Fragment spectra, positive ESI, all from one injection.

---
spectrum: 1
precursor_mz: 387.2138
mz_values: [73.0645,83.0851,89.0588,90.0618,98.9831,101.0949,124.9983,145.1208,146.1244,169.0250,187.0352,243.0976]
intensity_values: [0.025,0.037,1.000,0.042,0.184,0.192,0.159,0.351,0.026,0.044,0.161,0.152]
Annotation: Tentatively bis[2-(2-butoxyethoxy)ethyl] hydrogen phosphate, CCCCOCCOCCOP(=O)(O)OCCOCCOCCCC (C16H35O8P, [M+H]+). Class: Organic phosphoric acids and derivatives. Another ion of the same compound would help confirm this. Confidence 0.63. Elutes at 270 s.
Peaks:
- m/z 169.0250 C4H10O5P+
- m/z 98.9831 H4O4P+
- m/z 89.0588 C4H9O2+

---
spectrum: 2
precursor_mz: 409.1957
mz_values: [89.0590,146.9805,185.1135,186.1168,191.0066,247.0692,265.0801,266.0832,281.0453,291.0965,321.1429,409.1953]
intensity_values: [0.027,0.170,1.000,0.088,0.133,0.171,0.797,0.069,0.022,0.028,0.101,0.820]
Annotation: The ion is C16H35NaO8P+. Another ion of the same compound would help confirm this. Elutes at 270 s.

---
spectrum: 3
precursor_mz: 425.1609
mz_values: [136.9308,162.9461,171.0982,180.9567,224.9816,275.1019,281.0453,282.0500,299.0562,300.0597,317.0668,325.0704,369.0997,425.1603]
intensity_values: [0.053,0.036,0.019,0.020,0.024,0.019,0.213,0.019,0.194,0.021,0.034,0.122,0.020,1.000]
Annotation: Reads as metal adduct ion. Confidence 0.51. Elutes at 272 s.

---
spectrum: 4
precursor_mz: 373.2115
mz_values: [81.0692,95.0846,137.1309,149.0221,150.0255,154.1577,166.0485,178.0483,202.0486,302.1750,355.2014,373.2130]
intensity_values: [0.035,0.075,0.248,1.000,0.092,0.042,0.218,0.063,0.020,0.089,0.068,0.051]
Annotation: The ion is C21H29N2O4+. A better scan would help confirm this. Elutes at 275 s.

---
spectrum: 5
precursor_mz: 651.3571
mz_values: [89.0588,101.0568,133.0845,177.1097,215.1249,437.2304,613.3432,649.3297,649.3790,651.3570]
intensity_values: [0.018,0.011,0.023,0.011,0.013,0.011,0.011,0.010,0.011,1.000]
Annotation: The ion is C29H56NaO14+. Another ion of the same compound would help confirm this. Elutes at 275 s.

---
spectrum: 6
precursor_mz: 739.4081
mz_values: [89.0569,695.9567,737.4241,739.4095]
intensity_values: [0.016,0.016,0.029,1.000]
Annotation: The ion is C33H64NaO16+. Another ion of the same compound would help confirm this. Elutes at 280 s.

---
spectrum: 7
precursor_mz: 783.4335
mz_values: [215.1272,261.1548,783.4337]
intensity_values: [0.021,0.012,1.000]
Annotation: Ion C35H68NaO17+, likely [M+Na]+ of C35H68O17; structure open. Another ion of the same compound would help confirm this. Confidence 0.86. Elutes at 282 s.
Peaks:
- m/z 783.4337 precursor
- m/z 215.1272 C11H19O4+

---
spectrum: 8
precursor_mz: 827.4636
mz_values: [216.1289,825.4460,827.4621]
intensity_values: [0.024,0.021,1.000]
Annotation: Ion formula probably C37H72NaO18+. Another ion of the same compound would help confirm this. Elutes at 284 s.

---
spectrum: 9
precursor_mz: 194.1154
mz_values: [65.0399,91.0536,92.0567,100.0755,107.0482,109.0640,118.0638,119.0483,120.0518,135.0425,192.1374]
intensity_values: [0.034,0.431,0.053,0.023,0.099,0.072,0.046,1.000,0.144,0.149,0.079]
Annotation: Ion formula probably C11H16NO2+. Confidence 0.89. Elutes at 292 s.
Peaks:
- m/z 119.0483 C8H7O+ loss of C3H9NO
- m/z 109.0640 C7H9O+ loss of C4H7NO
- m/z 107.0482 C7H7O+ loss of C4H9NO
- m/z 91.0536 C7H7+

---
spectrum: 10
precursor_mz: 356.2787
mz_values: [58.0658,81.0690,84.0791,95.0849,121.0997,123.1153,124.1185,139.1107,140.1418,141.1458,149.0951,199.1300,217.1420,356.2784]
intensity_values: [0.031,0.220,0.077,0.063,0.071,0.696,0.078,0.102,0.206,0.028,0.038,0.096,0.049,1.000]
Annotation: Ion formula probably C20H38NO4+. A better scan would help confirm this. Elutes at 293 s.

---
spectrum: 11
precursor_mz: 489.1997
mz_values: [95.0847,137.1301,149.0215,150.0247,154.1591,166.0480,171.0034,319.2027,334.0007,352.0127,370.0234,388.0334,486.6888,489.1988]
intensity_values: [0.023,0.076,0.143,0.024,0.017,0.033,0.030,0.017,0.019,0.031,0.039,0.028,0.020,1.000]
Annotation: Reads as calcium adduct ion (CaC16H38N4O8Cl+). Confidence 0.50. Elutes at 295 s.

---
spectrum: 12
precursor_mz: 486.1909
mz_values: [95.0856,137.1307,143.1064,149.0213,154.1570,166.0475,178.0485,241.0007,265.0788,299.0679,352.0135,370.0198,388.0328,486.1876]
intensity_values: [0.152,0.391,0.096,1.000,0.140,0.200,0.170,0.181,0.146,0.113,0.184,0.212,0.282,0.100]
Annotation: Fragments with one fitting formula: 143.1064 C8H15O2+, 95.0856 C7H11+. Elutes at 295 s.

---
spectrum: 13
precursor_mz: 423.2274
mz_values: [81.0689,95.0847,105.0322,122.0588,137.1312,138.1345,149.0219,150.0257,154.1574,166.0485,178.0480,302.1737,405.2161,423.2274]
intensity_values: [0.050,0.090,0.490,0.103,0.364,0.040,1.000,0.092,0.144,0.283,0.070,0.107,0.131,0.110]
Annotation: The ion is C25H31N2O4+. A better scan would help confirm this. Elutes at 316 s.

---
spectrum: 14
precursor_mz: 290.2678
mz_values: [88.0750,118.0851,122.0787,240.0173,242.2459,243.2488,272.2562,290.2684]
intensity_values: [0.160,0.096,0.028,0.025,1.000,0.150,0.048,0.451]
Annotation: Ion formula probably C16H36NO3+. A better scan would help confirm this. Elutes at 324 s.

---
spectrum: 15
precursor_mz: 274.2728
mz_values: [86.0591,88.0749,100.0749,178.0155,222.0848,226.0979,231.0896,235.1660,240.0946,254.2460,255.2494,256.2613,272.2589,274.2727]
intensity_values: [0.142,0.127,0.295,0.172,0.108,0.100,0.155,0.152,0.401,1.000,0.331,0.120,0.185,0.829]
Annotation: The ion is C16H36NO2+. A better scan would help confirm this. Elutes at 328 s.

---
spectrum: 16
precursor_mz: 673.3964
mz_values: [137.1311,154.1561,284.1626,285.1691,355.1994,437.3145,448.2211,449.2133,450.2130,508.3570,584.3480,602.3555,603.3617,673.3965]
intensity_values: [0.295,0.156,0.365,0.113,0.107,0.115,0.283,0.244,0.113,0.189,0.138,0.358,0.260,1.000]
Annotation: Ion formula probably C39H53N4O6+. Confidence 0.64. Elutes at 335 s.
Peaks:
- m/z 673.3965 precursor
- m/z 584.3480 C36H46N3O4+ loss of C3H7NO2
- m/z 508.3570 C36H46NO+
- m/z 450.2130 C26H30N2O5+•
- m/z 448.2211 C26H30N3O4+
- m/z 437.3145 C28H41N2O2+
- m/z 355.1994 C18H29NO6+•
- m/z 285.1691 C15H25O5+
- m/z 284.1626 C16H20N4O+•

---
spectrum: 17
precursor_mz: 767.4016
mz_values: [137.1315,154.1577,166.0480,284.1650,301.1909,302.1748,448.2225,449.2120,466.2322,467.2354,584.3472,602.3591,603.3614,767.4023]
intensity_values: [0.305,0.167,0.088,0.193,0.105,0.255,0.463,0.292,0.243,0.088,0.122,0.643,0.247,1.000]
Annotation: Ion C44H55N4O8+, likely [M+H]+ of C44H54N4O8; structure open. Confidence 0.81. Elutes at 342 s.
Peaks:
- m/z 767.4023 precursor
- m/z 602.3591 C36H48N3O5+
- m/z 584.3472 C36H46N3O4+
- m/z 466.2322 C26H32N3O5+
- m/z 449.2120 C31H29O3+
- m/z 448.2225 C26H30N3O4+
- m/z 302.1748 C18H24NO3+
- m/z 301.1909 C18H25N2O2+
- m/z 284.1650 C18H22NO2+
- m/z 166.0480 C6H6N4O2+•
- m/z 137.1315 C10H17+

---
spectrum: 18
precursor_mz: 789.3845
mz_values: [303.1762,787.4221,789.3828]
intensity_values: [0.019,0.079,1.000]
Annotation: Ion formula probably C44H54N4NaO8+. Another ion of the same compound would help confirm this. Elutes at 351 s.

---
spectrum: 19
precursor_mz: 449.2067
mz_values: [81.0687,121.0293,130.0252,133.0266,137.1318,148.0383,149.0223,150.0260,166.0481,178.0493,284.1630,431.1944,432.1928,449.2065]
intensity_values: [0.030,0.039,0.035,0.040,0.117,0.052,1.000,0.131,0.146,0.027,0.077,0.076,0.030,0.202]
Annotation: Ion C26H29N2O5+, likely [M+H]+ of C26H28N2O5; structure open. A better scan would help confirm this. Confidence 0.91. Elutes at 355 s.
Peaks:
- m/z 449.2065 precursor
- m/z 431.1944 C26H27N2O4+ loss of H2O
- m/z 149.0223 C8H5O3+
- m/z 148.0383 C8H6NO2+
- m/z 137.1318 C10H17+

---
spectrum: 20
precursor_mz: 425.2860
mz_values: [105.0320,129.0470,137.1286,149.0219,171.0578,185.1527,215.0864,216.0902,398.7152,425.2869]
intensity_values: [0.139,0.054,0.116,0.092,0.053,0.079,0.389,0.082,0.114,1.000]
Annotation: Ion formula probably C22H42NaO6+. A better scan would help confirm this. Elutes at 358 s.

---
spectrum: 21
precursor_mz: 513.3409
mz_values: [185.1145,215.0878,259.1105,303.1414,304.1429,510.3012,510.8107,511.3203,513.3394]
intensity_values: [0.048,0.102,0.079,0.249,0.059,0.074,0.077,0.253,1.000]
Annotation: Ion formula probably C26H50NaO8+. Elutes at 361 s.

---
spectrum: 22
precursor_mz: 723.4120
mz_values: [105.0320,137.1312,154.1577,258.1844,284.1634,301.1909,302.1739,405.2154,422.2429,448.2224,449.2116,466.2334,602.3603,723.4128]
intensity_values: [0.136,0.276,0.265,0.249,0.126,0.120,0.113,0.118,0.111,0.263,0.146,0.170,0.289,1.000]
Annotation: Ion C43H55N4O6+, likely [M+H]+ of C43H54N4O6; structure open. Confidence 0.80. Elutes at 365 s.
Peaks:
- m/z 723.4128 precursor
- m/z 466.2334 C26H32N3O5+
- m/z 449.2116 C31H29O3+
- m/z 448.2224 C26H30N3O4+
- m/z 422.2429 C25H32N3O3+
- m/z 405.2154 C25H29N2O3+
- m/z 302.1739 C18H24NO3+
- m/z 301.1909 C18H25N2O2+
- m/z 284.1634 C18H22NO2+
- m/z 258.1844 C17H24NO+
- m/z 105.0320 C5H3N3+•

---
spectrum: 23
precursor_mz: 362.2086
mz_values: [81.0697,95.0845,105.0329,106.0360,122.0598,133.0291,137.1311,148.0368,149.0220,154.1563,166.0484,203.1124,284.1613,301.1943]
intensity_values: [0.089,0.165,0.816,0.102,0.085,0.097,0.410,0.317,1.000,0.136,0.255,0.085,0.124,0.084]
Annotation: Mass differences fit C6H6 to 284.1613. Fragments with one fitting formula: 122.0598 C7H8NO+, 81.0697 C6H9+. Elutes at 365 s.

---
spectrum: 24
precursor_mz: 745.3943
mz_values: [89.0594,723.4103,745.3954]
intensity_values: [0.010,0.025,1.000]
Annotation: Ion formula probably C43H54N4NaO6+. Another ion of the same compound would help confirm this. Elutes at 366 s.

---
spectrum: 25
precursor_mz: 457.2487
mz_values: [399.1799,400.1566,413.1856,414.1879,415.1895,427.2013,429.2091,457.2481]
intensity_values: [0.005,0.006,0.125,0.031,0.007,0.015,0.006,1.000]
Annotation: The ion is C29H33N2O3+. Class: Benzopyrans. Confidence 0.98. Elutes at 371 s.
Possible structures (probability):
- CCN(CC)c1ccc2c(-c3ccccc3C(=O)OC)c3ccc(=[N+](CC)CC)cc-3oc2c1 as [M]+, p=0.26
- CCN(CC)c1ccc2c(c1)Oc1cc(N(CC)CC)ccc1C21OC(=O)c2cc(C)ccc21 as [M+H]+, p=0.04
- not listed, p=0.70
Peaks:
- m/z 457.2481 precursor
- m/z 427.2013 C27H27N2O3+ loss of C2H6
- m/z 413.1856 C26H25N2O3+ loss of C3H8

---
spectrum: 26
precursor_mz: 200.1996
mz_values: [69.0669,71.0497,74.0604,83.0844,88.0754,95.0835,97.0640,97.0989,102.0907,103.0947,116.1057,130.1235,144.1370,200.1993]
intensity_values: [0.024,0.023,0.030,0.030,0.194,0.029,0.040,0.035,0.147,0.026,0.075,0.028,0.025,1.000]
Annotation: Mass differences fit C4H8 to 144.1370. Fragments with one fitting formula: 88.0754 C4H10NO+, 74.0604 C3H8NO+, 71.0497 C4H7O+. Elutes at 380 s.

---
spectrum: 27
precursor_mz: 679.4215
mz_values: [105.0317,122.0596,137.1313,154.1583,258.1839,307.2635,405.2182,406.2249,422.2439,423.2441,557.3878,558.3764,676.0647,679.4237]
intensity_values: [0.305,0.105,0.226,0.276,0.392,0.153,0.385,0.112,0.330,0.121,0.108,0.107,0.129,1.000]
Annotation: Ion C42H55N4O4+, likely [M+H]+ of C42H54N4O4; structure open. A better scan would help confirm this. Confidence 0.72. Elutes at 391 s.
Peaks:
- m/z 679.4237 precursor
- m/z 557.3878 C40H49N2+
- m/z 423.2441 C29H31N2O+
- m/z 422.2439 C25H32N3O3+
- m/z 406.2249 C25H30N2O3+•
- m/z 405.2182 C25H29N2O3+
- m/z 307.2635 C20H35O2+
- m/z 258.1839 C15H22N4+•
- m/z 154.1583 C10H20N+
- m/z 137.1313 C10H17+
- m/z 122.0596 C7H8NO+
- m/z 105.0317 C5H3N3+•

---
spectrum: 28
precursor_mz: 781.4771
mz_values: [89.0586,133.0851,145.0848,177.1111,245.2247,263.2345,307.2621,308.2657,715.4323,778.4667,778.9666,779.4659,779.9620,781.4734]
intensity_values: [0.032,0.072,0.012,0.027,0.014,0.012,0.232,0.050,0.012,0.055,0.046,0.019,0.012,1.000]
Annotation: Ion formula probably C42H69O13+. A better scan would help confirm this. Confidence 0.67. Elutes at 393 s.
Possible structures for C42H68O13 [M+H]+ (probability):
- Saikosaponin A, CC1OC(OC2CCC3(C)C(CCC4(C)C3C=CC35OCC6(CCC(C)(C)CC63)C(O)CC45C)C2(C)CO)C(O)C(OC2OC(CO)C(O)C(O)C2O)C1O, p=0.30
- not listed, p=0.70
Peaks:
- m/z 781.4734 precursor
- m/z 307.2621 C20H35O2+
- m/z 177.1111 C8H17O4+
- m/z 145.0848 C7H13O3+
- m/z 133.0851 C6H13O3+
- m/z 89.0586 C4H9O2+

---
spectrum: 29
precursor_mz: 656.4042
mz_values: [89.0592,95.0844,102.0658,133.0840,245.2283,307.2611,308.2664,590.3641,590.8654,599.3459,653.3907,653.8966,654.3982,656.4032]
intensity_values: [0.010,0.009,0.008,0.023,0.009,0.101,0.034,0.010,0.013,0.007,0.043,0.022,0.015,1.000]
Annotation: Fragments with one fitting formula: 102.0658 C3H8N3O+, 89.0592 C4H9O2+. Elutes at 406 s.

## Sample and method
Source given for the study: Marine Sediment
Acquired on: impact
This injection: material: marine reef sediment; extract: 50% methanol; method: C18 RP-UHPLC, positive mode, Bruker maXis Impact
Project: SEED Sediment Samples Dec 2018
